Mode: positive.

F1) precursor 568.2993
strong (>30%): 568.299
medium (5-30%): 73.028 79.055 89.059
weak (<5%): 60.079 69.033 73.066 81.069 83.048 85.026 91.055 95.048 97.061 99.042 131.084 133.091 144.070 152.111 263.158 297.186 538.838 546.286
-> Not annotated. RT 11.3 min.

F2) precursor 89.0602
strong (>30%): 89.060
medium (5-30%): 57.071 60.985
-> Best ion formula, uncertain: C4H9O2+. Possibly formed in the source. RT 11.8 min.

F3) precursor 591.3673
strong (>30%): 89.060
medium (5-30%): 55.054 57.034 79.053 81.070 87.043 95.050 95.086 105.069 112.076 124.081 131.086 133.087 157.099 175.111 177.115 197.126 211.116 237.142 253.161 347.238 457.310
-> Unassigned. RT 11.7 min.

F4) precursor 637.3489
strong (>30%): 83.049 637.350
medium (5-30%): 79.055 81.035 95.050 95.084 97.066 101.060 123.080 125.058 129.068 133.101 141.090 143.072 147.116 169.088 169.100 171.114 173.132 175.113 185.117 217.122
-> No confident match or formula. RT 10.6 min.

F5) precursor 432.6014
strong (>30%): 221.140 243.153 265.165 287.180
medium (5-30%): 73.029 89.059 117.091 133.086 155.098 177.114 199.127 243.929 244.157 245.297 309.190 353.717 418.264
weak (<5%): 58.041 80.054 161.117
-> Unknown. RT 11.9 min.

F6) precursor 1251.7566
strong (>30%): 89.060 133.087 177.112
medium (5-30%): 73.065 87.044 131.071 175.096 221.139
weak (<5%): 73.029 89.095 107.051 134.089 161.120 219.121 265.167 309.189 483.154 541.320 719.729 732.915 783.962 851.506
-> Ion C56H115O29+, likely [M+H]+ of C56H114O29; structure open. Confidence 0.75. RT 11.7 min.
Possible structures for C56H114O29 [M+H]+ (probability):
  0.43 OCCOCCOCCOCCOCCOCCOCCOCCOCCOCCOCCOCCOCCOCCOCCOCCOCCOCCOCCOCCOCCOCCOCCOCCOCCOCCOCCOCCO
  0.57 other
Peak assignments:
  73.065 C4H9O+
  87.044 C4H7O2+
  89.060 C4H9O2+
  131.071 C6H11O3+
  133.087 C6H13O3+
  175.096 C8H15O4+
  177.112 C8H17O4+
  219.121 C10H19O5+
  221.139 C10H21O5+

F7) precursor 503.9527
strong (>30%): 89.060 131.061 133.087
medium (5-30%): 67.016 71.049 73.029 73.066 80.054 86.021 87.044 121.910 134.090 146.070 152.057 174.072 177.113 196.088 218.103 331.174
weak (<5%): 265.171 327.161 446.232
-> No annotation. RT 12.2 min.

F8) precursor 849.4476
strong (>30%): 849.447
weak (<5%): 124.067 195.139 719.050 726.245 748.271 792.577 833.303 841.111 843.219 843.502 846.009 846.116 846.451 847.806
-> Best ion formula, uncertain: C36H74KO19+. This ion alone may not settle the call. RT 10.5 min.

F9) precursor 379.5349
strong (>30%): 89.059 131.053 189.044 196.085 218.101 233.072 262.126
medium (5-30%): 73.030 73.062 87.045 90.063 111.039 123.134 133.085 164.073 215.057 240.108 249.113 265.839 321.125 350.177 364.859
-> Unassigned. RT 11.4 min.

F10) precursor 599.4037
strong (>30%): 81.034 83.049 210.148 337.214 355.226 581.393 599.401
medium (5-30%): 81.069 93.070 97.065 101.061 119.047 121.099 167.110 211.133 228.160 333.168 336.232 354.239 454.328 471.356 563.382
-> Ion C30H55N4O8+, likely [M+H]+ of C30H54N4O8; structure open. A better scan would help confirm this. Confidence 0.89. RT 10.5 min.
Possible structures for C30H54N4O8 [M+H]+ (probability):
  0.10 O=C(O)CCCCC(=O)NCCCCCCNC(=O)CCCCC(=O)NCCCCCCNC(=O)CCCCC(=O)O (in silico)
  0.04 O=C(O)CCCCCNC(=O)CCCCCNC(=O)CCCCCNC(=O)CCCCCNC(=O)CCCCC(=O)O
  0.86 other
Peak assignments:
  81.034 C5H5O+
  81.069 C6H9+
  83.049 C5H7O+
  93.070 C7H9+
  97.065 C6H9O+
  101.061 C5H9O2+
  119.047 C3H7N2O3+
  210.148 C12H20NO2+
  211.133 C12H19O3+
  228.160 C12H22NO3+
  333.168 C14H25N2O7+
  337.214 C18H29N2O4+
  354.239 C18H32N3O4+
  355.226 C18H31N2O5+
  454.328 C24H44N3O5+
  563.382 C30H51N4O6+ loss of 2 H2O
  581.393 C30H53N4O7+ loss of H2O
  599.401 C30H55N4O8+ precursor

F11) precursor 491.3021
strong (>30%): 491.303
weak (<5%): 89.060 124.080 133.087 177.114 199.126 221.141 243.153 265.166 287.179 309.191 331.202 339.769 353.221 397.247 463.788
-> Unknown. RT 12.2 min.

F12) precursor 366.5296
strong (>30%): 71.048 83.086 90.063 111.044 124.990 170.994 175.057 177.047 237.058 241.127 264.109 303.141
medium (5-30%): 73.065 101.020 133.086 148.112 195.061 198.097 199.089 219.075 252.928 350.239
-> Unknown. RT 11.3 min.

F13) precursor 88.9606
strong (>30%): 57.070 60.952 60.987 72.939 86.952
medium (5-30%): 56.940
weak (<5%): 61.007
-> Likely inorganic or metal-containing ion. A better scan would help confirm this. Confidence 0.70. RT 10.6 min.

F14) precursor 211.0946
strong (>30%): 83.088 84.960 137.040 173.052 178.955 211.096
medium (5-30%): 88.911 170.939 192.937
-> Composition C9H16NaO4+; not identified further. This ion alone may not settle the call. Much of the strong signal is not assigned to this ion. RT 10.6 min.

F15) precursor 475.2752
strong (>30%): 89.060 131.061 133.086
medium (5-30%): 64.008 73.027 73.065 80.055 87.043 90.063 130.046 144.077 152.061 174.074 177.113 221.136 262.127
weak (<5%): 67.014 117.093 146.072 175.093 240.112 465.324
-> Ion C20H43O12+, likely [M+H]+ of C20H42O12; structure open. Likely class: Organooxygen compounds. Confidence 0.76. RT 12.0 min.
Possible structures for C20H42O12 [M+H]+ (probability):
  0.28 OCCOCCOCCOCCOCCOOCCOCCOCCOCCOCCO
  0.72 other
Peak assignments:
  73.065 C4H9O+
  89.060 C4H9O2+
  133.086 C6H13O3+
  177.113 C8H17O4+

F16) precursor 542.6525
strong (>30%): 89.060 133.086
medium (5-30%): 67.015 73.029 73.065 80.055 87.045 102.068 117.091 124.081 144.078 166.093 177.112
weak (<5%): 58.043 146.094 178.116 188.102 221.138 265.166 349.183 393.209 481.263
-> Unknown. RT 12.3 min.

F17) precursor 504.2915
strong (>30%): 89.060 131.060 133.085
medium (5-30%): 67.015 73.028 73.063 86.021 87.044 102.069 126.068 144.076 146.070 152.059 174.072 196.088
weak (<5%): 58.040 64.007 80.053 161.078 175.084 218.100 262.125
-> No annotation. RT 12.2 min.

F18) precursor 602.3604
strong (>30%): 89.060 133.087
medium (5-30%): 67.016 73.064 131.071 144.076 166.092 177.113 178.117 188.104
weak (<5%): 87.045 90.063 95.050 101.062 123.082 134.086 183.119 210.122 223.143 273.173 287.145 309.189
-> Unknown. RT 11.6 min.

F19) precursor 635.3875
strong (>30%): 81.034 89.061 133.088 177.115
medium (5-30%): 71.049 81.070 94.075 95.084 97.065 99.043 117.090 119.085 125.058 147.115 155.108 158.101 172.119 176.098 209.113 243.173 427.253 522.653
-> Best ion formula, uncertain: C28H59O15+. A better scan would help confirm this. RT 11.9 min.

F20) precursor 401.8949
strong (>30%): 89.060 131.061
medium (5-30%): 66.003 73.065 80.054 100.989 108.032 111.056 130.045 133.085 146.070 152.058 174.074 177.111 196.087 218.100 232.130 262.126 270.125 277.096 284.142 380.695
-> Unassigned. RT 11.6 min.

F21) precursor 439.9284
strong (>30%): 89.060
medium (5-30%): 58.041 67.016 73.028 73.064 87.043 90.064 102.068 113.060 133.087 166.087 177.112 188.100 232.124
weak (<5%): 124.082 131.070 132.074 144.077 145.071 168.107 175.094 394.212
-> Unknown. RT 11.9 min.

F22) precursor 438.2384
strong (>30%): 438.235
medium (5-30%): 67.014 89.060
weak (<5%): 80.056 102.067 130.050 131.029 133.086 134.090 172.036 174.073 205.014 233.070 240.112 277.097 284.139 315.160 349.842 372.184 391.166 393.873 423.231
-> Unassigned. RT 11.8 min.

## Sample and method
Organism or sample type: Mus musculus
Acquired on: 6545 Q-TOF LC/MS
Extract: chloroform-methanol-water (1:3:1)
Treatment: LPS, no vesicle treatment
Latitude and longitude as deposited: 40.00 N, 83.02 W
Material: bronchoalveolar lavage fluid
Health: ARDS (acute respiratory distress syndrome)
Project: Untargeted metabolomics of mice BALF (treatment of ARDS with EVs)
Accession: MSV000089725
